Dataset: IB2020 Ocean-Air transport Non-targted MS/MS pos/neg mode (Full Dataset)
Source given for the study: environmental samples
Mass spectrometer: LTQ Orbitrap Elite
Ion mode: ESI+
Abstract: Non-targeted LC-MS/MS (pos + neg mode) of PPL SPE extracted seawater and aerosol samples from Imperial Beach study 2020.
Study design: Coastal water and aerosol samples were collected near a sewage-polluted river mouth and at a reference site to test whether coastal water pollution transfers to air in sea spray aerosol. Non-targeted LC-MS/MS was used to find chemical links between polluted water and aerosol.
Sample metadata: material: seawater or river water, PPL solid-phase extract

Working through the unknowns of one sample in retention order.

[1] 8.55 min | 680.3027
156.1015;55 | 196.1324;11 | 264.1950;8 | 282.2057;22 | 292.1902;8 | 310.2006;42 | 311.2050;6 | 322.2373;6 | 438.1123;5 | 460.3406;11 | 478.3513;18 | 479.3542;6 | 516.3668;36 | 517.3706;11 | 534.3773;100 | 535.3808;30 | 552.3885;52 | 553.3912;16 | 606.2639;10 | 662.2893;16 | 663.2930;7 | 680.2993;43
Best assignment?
Neutral losses: H2O to 662.2893. By mass alone: 156.1015 C8H14NO2+. No confident formula. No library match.

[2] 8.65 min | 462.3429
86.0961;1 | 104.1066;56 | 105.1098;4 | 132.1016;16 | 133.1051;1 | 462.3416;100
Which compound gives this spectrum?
[M+H]+ of C24H47NO7; a weak lead is LDGCC 14:0, CCCCCCCCCCCCCC(=O)OCC(O)COC(OCC[N+](C)(C)C)C(=O)[O-] or something close to it. Estimated probability 0.63.
Chance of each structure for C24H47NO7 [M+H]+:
  LDGCC 14:0, CCCCCCCCCCCCCC(=O)OCC(O)COC(OCC[N+](C)(C)C)C(=O)[O-]: 63%
  none of these: 37%
Fragment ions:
  462.3416 C24H48NO7+ precursor
  132.1016 C6H14NO2+
  104.1066 C5H14NO+

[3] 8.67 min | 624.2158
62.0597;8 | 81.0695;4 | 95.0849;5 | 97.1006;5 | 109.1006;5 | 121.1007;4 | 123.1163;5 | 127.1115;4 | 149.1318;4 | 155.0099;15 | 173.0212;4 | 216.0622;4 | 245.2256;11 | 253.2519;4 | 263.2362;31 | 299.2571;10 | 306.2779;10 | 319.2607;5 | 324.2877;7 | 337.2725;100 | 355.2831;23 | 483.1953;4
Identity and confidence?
By mass alone: 123.1163 C9H15+, 109.1006 C8H13+, 62.0597 C2H8NO+. No confident formula. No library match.

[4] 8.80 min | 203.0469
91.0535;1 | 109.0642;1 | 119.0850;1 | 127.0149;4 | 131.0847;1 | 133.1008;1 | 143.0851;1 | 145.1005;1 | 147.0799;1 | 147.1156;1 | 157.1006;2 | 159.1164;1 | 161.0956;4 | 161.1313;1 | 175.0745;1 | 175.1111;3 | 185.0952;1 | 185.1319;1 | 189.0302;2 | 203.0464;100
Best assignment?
Best ion formula, uncertain: C8H12O4P+.

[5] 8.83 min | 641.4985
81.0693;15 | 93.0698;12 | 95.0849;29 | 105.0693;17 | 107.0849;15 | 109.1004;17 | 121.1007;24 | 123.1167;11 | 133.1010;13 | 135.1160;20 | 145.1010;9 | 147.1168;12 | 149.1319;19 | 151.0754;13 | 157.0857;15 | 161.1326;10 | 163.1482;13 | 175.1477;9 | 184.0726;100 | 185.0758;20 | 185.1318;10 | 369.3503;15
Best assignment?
By mass alone: 157.0857 C8H13O3+, 149.1319 C11H17+, 147.1168 C11H15+, 145.1010 C11H13+, 135.1160 C10H15+, 133.1010 C10H13+, 123.1167 C9H15+, 121.1007 C9H13+, 109.1004 C8H13+, 107.0849 C8H11+, 105.0693 C8H9+, 95.0849 C7H11+, 93.0698 C7H9+, 81.0693 C6H9+. No confident formula. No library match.

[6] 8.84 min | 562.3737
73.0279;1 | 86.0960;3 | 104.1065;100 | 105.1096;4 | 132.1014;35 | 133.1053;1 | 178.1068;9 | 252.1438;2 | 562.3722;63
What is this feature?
[M+H]+ of C32H51NO7; a weak lead is LDGCC 22:6, CCC=CCC=CCC=CCC=CCC=CCC=CCCC(=O)OCC(O)COC(OCC[N+](C)(C)C)C(=O)[O-] or something close to it. Estimated probability 0.66.
Chance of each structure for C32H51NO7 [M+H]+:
  LDGCC 22:6, CCC=CCC=CCC=CCC=CCC=CCC=CCCC(=O)OCC(O)COC(OCC[N+](C)(C)C)C(=O)[O-]: 66%
  CCC=CCC=CCC=CCC=CCC=CCC=CCCC(=O)OC(CO)COC(OCC[N+](C)(C)C)C(=O)[O-] (in silico): 3%
  none of these: 31%
Fragment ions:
  562.3722 C32H52NO7+ precursor
  178.1068 C7H16NO4+
  132.1014 C6H14NO2+
  104.1065 C5H14NO+

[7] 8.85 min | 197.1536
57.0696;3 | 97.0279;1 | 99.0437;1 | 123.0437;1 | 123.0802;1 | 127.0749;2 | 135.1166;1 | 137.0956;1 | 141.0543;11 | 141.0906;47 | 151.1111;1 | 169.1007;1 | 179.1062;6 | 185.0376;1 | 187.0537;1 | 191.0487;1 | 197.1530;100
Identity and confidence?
Ion C12H21O2+, likely [M+H]+ of C12H20O2; structure open. Estimated probability 0.89.
Fragment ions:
  197.1530 C12H21O2+ precursor
  141.0906 C8H13O2+ loss of C4H8
  57.0696 C4H9+

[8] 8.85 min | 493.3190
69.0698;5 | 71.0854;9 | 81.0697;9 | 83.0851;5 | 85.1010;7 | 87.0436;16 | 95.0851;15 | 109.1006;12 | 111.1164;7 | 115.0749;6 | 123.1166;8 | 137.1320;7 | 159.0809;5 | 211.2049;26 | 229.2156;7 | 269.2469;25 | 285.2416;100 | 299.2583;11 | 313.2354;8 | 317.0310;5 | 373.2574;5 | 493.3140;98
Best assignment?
Formula candidates: C25H49O7S+, score 0.79. The first would be C25H48O7S as [M+H]+. If C25H49O7S+: peaks explained: 373.2574 C20H37O6+, 313.2354 C18H33O4+, 285.2416 C17H33O3+, 269.2469 C17H33O2+, 229.2156 C14H29O2+, 211.2049 C14H27O+, 137.1320 C10H17+, 123.1166 C9H15+, 115.0749 C6H11O2+, 111.1164 C8H15+, 109.1006 C8H13+, 95.0851 C7H11+, 87.0436 C4H7O2+, 85.1010 C6H13+, 83.0851 C6H11+, 81.0697 C6H9+, 71.0854 C5H11+, 69.0698 C5H9+. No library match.

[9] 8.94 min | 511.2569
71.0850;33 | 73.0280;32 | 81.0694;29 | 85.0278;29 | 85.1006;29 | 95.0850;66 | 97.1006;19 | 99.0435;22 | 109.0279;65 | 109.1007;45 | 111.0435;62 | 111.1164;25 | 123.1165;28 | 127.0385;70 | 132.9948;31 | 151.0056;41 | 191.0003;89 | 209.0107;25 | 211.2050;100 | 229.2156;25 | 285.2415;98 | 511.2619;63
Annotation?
Tentatively the lipid SQMG 14:0 (C23H44O11S, [M+H-H2O]+). Estimated probability 0.51.
Fragment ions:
  285.2415 C17H33O3+
  229.2156 C14H29O2+
  211.2050 C14H27O+
  209.0107 C6H9O6S+
  191.0003 C6H7O5S+
  151.0056 C4H7O4S+
  132.9948 C4H5O3S+
  127.0385 C6H7O3+
  123.1165 C9H15+
  111.1164 C8H15+
  111.0435 C6H7O2+
  109.1007 C8H13+
  109.0279 C6H5O2+
  99.0435 C5H7O2+
  97.1006 C7H13+
  95.0850 C7H11+
  85.1006 C6H13+
  85.0278 C4H5O2+
  81.0694 C6H9+
  73.0280 C3H5O2+
  71.0850 C5H11+

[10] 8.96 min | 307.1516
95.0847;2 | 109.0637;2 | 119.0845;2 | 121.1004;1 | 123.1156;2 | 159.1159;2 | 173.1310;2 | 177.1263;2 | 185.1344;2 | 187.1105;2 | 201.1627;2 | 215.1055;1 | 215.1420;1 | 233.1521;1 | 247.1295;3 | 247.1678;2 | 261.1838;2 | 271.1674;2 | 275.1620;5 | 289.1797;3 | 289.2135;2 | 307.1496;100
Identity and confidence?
Best ion formula, uncertain: C15H24NaO5+. This scan alone may not settle the call. Estimated probability 0.71.
Fragment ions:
  307.1496 C15H24NaO5+ precursor
  247.1295 C13H20NaO3+ loss of C2H4O2
  233.1521 C15H21O2+ loss of H3NaO3
  215.1420 C15H19O+ loss of H5NaO4
  215.1055 C14H15O2+ loss of CH9NaO3
  187.1105 C13H15O+
  177.1263 C12H17O+
  173.1310 C13H17+
  159.1159 C12H15+
  123.1156 C9H15+
  121.1004 C9H13+
  119.0845 C9H11+
  109.0637 C7H9O+
  95.0847 C7H11+

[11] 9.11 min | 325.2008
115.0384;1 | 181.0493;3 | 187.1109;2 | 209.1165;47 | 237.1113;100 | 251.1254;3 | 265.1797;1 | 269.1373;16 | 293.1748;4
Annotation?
Ion C18H29O5+, likely [M+H]+ of C18H28O5; structure open. Estimated probability 0.82.
Fragment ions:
  269.1373 C14H21O5+ loss of C4H8
  237.1113 C13H17O4+ loss of C5H12O
  209.1165 C12H17O3+

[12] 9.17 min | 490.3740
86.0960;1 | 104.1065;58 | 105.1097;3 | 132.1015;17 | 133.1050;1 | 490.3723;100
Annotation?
[M+H]+ of C26H51NO7; probably LDGCC 16:0, CCCCCCCCCCCCCCCC(=O)OCC(O)COC(OCC[N+](C)(C)C)C(=O)[O-] or a near isomer. Estimated probability 0.84.
Chance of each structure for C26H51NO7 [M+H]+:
  LDGCC 16:0, CCCCCCCCCCCCCCCC(=O)OCC(O)COC(OCC[N+](C)(C)C)C(=O)[O-]: 84%
  none of these: 16%
Fragment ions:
  490.3723 C26H52NO7+ precursor
  132.1015 C6H14NO2+
  104.1065 C5H14NO+

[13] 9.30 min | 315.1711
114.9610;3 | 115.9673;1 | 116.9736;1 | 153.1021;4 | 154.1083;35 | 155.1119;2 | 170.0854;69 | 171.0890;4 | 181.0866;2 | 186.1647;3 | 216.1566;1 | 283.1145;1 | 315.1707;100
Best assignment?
By mass alone: 154.1083 C6H12N5+, 153.1021 C8H13N2O+. No confident formula. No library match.

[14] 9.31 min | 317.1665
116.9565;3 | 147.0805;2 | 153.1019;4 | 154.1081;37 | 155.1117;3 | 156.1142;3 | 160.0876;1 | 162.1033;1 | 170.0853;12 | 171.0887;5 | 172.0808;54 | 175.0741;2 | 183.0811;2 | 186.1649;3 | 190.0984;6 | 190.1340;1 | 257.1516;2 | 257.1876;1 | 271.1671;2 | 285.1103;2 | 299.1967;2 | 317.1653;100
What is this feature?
By mass alone: 154.1081 C6H12N5+, 153.1019 C8H13N2O+. No confident formula. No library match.

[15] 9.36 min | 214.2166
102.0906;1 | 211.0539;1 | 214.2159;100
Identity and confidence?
Best ion formula, uncertain: C13H28NO+. Estimated probability 0.54.
Fragment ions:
  214.2159 C13H28NO+ precursor
  102.0906 C5H12NO+
